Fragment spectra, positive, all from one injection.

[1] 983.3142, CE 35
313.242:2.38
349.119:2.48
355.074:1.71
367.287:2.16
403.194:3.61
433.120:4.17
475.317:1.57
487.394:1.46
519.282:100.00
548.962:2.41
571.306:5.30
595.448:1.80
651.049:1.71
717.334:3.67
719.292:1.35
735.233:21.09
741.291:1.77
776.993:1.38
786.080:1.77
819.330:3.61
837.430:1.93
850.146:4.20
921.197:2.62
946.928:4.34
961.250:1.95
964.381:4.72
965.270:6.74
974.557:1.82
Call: Ion formula probably C46H56NaO22+. Estimated probability 0.59. It comes off at 59.7 min.
Peak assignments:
  571.306 = C36H43O6+
  519.282 = C25H43O11+

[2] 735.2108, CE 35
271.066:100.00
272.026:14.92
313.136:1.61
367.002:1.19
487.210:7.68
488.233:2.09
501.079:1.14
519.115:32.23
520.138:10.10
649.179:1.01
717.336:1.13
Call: Formula candidates: C28H40N4O17P+ 0.08. It comes off at 58.9 min.

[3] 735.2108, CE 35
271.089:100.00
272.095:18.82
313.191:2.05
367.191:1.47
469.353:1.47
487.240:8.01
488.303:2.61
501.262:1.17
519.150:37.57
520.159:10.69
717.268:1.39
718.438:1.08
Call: Formula candidates: C30H43N2O15S2+ 0.10. It comes off at 59.0 min.

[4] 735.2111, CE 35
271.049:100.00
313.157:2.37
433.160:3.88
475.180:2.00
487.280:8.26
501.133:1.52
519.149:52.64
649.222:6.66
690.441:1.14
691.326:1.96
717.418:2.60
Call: Formula candidates: C28H40N4O17P+ 0.10. It comes off at 58.7 min.

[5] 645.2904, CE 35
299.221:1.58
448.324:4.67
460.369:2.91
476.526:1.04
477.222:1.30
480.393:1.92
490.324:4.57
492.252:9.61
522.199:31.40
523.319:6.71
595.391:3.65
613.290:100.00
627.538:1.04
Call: Unassigned. It comes off at 59.2 min.

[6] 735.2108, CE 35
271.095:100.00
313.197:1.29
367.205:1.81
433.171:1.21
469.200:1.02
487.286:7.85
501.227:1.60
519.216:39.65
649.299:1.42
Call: Formula candidates: C30H43N2O15S2+ 0.08. It comes off at 58.8 min.

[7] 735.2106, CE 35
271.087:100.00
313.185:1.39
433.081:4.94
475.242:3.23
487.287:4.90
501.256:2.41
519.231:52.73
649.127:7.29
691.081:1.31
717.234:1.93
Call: Formula candidates: C30H43N2O15S2+ 0.11. It comes off at 58.3 min.

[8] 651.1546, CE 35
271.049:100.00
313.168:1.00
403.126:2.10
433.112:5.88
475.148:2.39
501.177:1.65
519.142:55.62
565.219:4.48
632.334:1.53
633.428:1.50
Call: Ion formula C29H31O17+; adduct and structure open. A better scan would help confirm this. Some main peaks are unassigned, so the spectrum may be mixed. It comes off at 58.5 min.

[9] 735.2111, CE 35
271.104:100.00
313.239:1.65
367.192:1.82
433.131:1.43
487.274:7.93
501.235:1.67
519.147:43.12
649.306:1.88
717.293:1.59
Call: Formula candidates: C28H40N4O17P+ 0.12. It comes off at 58.8 min.

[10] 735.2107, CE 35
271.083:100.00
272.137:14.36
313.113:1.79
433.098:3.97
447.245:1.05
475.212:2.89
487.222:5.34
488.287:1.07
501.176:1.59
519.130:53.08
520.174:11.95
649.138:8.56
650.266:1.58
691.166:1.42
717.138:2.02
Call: Formula candidates: C30H43N2O15S2+ 0.10. It comes off at 58.4 min.

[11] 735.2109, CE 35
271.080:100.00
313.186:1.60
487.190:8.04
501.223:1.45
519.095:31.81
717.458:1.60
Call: Formula candidates: C32H40NaO18+ 0.84. The first would be C32H40O18 as [M+Na]+. It comes off at 59.0 min.

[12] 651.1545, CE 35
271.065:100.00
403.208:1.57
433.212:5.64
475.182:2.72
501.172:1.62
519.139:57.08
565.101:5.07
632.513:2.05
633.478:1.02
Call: Ion formula C29H31O17+; adduct and structure open. A better scan would help confirm this. It comes off at 58.4 min.

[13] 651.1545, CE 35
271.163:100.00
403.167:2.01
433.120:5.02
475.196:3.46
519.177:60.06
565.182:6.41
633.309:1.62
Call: Ion formula C29H31O17+; adduct and structure open. A better scan would help confirm this. Some main peaks are unassigned, so the spectrum may be mixed. It comes off at 58.4 min.

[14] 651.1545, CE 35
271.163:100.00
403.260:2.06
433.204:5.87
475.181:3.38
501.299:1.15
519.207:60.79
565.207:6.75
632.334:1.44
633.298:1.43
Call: Ion formula C29H31O17+; adduct and structure open. A better scan would help confirm this. Some main peaks are unassigned, so the spectrum may be mixed. It comes off at 58.4 min.

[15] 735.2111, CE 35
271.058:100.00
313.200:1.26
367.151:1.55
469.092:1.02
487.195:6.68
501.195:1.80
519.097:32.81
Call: Formula candidates: C32H40NaO18+ 0.59. The first would be C32H40O18 as [M+Na]+. It comes off at 59.0 min.

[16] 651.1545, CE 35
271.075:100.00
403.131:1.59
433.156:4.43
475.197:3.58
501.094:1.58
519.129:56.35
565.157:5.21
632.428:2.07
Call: Formula candidates: C23H32N4O16P+ 0.11. It comes off at 58.9 min.

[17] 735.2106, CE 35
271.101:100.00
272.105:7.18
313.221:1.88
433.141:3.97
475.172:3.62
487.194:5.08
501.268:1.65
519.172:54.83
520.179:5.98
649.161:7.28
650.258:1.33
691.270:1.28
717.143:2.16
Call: Formula candidates: C30H43N2O15S2+ 0.10. It comes off at 58.4 min.

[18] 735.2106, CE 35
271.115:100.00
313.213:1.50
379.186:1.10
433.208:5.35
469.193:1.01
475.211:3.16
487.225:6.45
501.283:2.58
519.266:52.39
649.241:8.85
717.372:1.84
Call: Formula candidates: C30H43N2O15S2+ 0.09. It comes off at 58.3 min.

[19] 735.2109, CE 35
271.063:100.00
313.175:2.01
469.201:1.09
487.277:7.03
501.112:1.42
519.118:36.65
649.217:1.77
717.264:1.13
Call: Formula candidates: C28H40N4O17P+ 0.09. It comes off at 58.8 min.

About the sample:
Listed for the study as a whole: Petroselinum crispum, blank sample
Instrument: LTQ-FT (Thermo Fisher Scientific)
This injection: treatment: cultivation shelf grown; cultivar: Paramount; tissue: shoot; organism: Petroselinum crispum
Study: LC-MS analysis of parsley
